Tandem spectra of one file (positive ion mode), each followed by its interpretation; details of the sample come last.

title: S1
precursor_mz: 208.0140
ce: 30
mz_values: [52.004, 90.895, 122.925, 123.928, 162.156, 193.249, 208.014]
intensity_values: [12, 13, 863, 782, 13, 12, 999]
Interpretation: Reads as inorganic or metal-containing ion. Estimated probability 0.65. It comes off at 412 s.

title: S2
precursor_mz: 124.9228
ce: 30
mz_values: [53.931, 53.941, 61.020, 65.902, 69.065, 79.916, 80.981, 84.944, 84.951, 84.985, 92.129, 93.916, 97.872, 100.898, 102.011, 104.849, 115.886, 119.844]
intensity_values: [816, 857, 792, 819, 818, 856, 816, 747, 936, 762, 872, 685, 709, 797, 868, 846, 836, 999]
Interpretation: Reads as inorganic or metal-containing ion. Estimated probability 0.65. It comes off at 413 s.

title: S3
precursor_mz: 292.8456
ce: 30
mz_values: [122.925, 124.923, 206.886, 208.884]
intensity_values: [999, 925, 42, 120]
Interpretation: Reads as inorganic or metal-containing ion. Estimated probability 0.80. It comes off at 413 s.

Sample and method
Source: Arabidopsis thaliana
MS platform: Thermo Q Exactive HF hybrid Orbitrap
Run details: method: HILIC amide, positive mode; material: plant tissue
Project: Arabidopsis Nit1 knockout metabolomics
Repository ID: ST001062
